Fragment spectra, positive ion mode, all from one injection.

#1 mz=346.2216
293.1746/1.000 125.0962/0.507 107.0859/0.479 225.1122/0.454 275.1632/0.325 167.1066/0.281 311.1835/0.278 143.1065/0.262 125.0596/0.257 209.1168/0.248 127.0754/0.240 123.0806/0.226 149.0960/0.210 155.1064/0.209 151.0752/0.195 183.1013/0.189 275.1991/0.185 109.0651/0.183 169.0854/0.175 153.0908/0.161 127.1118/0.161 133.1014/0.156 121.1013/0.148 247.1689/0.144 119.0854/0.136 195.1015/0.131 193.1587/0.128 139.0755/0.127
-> Small ions: 133.1014 C10H13+, 127.1118 C8H15O+, 125.0962 C8H13O+, 123.0806 C8H11O+, 119.0854 C9H11+, 109.0651 C7H9O+, 107.0859 C8H11+. Retention time: 2.9 min.

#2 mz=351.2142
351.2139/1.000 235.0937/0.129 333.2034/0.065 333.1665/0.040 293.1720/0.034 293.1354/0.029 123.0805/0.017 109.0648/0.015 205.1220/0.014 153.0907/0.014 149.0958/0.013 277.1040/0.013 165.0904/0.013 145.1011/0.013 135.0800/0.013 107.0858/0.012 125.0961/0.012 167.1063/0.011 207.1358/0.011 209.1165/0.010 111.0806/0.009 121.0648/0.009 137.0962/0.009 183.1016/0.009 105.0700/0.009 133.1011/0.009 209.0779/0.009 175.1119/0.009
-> Small ions: 145.1011 C11H13+, 137.0962 C9H13O+, 133.1011 C10H13+, 123.0805 C8H11O+, 121.0648 C8H9O+, 111.0806 C7H11O+, 107.0858 C8H11+, 105.0700 C8H9+. Retention time: 2.9 min.

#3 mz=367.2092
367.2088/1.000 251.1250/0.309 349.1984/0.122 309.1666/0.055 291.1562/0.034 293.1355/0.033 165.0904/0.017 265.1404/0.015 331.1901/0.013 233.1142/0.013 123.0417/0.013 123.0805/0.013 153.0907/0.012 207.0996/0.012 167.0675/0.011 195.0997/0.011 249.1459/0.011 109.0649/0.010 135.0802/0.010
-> No confident match or formula. Retention time: 2.9 min.

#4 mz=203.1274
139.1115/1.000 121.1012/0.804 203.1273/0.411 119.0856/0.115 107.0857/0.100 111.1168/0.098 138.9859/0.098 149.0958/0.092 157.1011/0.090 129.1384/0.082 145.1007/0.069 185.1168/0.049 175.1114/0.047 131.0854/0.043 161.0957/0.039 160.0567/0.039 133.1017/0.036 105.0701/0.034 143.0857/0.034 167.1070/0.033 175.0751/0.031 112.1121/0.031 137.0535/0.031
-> Small ions: 129.1384 C7H17N2+, 111.1168 C8H15+. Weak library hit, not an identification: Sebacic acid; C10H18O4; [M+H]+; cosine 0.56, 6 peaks. Retention time: 3.0 min.

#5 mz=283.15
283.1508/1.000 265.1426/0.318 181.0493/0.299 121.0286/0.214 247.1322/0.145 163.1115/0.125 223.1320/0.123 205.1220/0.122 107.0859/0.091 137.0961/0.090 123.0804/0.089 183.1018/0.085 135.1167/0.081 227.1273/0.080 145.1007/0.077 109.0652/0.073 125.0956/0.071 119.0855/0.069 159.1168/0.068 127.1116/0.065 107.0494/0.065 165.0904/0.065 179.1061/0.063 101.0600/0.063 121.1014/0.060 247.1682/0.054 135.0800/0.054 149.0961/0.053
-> Small ions: 159.1168 C12H15+, 145.1007 C11H13+, 119.0855 C9H11+, 107.0859 C8H11+, 101.0600 C5H9O2+. Retention time: 3.0 min.

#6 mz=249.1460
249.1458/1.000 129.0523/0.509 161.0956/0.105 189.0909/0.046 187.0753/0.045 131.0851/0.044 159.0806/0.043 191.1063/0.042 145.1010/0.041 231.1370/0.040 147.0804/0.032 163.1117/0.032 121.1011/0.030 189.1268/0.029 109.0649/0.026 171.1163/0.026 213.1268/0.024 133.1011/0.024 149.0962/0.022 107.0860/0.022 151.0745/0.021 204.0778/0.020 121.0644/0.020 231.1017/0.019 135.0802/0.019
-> Small ions: 109.0649 C7H9O+. Retention time: 3.0 min.

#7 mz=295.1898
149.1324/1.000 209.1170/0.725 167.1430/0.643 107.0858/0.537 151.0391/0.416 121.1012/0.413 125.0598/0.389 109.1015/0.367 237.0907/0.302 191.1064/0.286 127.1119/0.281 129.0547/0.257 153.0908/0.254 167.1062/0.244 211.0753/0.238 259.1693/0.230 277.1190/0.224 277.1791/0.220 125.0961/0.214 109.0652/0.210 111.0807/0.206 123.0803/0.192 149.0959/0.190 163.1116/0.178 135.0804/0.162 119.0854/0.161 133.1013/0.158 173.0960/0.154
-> Small ions: 149.1324 C11H17+, 133.1013 C10H13+, 129.0547 C6H9O3+, 127.1119 C8H15O+, 125.0598 C7H9O2+, 119.0854 C9H11+, 111.0807 C7H11O+, 109.1015 C8H13+, 109.0652 C7H9O+, 107.0858 C8H11+. Retention time: 3.0 min.

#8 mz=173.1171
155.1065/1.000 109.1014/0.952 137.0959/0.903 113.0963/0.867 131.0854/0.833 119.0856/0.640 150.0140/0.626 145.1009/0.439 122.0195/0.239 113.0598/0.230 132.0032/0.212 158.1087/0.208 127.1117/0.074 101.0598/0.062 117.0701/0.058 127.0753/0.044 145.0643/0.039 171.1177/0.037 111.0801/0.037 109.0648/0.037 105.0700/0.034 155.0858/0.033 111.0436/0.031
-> Small ions: 113.0963 C7H13O+, 113.0598 C6H9O2+, 109.1014 C8H13+, 101.0598 C5H9O2+. Retention time: 3.0 min.

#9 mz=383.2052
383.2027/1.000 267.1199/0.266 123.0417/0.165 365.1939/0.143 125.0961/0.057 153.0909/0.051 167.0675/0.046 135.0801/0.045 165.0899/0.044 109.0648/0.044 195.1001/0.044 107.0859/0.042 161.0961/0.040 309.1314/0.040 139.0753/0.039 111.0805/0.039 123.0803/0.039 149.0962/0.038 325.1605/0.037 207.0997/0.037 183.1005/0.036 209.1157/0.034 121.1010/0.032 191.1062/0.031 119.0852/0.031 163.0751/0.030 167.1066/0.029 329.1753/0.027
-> Small ions: 149.0962 C10H13O+, 119.0852 C9H11+, 111.0805 C7H11O+, 109.0648 C7H9O+, 107.0859 C8H11+. Retention time: 3.1 min.

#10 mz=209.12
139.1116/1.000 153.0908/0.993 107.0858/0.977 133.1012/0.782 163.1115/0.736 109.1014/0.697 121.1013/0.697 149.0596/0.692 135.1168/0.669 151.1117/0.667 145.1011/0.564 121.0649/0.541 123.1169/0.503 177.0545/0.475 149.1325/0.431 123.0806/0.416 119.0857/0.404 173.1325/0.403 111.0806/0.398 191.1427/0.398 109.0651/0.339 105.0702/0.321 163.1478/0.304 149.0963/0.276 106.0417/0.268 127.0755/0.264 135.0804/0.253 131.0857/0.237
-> No annotation. Retention time: 3.1 min.

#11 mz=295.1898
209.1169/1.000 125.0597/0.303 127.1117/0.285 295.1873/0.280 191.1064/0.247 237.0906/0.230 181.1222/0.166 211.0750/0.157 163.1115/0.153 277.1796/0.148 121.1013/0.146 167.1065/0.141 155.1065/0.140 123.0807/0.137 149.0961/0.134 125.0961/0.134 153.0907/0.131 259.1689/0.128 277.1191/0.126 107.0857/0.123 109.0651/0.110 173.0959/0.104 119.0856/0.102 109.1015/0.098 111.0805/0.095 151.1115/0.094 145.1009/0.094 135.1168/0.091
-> Small ions: 145.1009 C11H13+, 135.1168 C10H15+, 125.0961 C8H13O+, 125.0597 C7H9O2+, 123.0807 C8H11O+, 119.0856 C9H11+, 111.0805 C7H11O+, 109.1015 C8H13+, 109.0651 C7H9O+, 107.0857 C8H11+. Retention time: 3.1 min.

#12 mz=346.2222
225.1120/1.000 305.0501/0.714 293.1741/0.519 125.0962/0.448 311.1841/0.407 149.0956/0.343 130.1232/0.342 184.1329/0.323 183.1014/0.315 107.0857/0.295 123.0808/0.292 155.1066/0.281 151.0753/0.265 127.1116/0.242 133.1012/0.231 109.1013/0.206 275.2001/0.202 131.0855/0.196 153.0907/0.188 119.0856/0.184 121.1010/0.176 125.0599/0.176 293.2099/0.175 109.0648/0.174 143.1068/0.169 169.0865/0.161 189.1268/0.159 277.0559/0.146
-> Small ions: 169.0865 C9H13O3+, 143.1068 C8H15O2+, 133.1012 C10H13+, 131.0855 C10H11+, 130.1232 C7H16NO+, 125.0962 C8H13O+, 125.0599 C7H9O2+, 123.0808 C8H11O+, 119.0856 C9H11+, 109.1013 C8H13+, 107.0857 C8H11+. Retention time: 3.1 min.

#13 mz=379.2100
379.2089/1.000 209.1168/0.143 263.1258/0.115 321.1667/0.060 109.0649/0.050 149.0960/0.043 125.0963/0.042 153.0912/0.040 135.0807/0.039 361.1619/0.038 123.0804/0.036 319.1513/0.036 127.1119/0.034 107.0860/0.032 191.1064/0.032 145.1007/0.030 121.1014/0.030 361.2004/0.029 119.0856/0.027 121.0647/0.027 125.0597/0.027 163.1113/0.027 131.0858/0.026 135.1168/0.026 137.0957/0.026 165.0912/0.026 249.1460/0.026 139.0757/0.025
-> Small ions: 145.1007 C11H13+, 135.1168 C10H15+, 135.0807 C9H11O+, 131.0858 C10H11+, 127.1119 C8H15O+, 125.0963 C8H13O+, 125.0597 C7H9O2+, 119.0856 C9H11+, 109.0649 C7H9O+, 107.0860 C8H11+. Retention time: 3.2 min.

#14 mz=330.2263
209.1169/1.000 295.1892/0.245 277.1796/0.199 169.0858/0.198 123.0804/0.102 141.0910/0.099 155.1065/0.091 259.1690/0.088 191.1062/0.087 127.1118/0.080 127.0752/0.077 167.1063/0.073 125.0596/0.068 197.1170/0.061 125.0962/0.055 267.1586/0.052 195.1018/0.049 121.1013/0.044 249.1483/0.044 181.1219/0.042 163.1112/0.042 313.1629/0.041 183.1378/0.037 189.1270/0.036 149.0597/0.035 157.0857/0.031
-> Small ions: 127.1118 C8H15O+, 125.0962 C8H13O+. Retention time: 3.2 min.

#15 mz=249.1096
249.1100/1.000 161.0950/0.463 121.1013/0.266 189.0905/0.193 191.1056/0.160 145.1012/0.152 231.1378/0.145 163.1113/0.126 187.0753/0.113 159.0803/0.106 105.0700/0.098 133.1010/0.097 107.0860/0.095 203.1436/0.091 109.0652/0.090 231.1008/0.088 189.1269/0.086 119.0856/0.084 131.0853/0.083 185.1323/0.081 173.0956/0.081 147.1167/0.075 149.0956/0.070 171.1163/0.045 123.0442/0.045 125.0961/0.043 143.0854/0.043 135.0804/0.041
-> Small ions: 147.1167 C11H15+, 133.1010 C10H13+, 125.0961 C8H13O+, 123.0442 C7H7O2+, 119.0856 C9H11+, 109.0652 C7H9O+, 107.0860 C8H11+, 105.0700 C8H9+. Retention time: 3.2 min.

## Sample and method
Listed for the study as a whole: Homo sapiens, Felis catus
Mass spectrometer: qExactive
Preparation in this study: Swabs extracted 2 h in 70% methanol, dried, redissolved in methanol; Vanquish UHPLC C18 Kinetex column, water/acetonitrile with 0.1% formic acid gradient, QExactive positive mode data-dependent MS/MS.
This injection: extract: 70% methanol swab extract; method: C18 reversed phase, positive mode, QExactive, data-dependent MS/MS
Study: Fermentation Festival Samples GNPS
MassIVE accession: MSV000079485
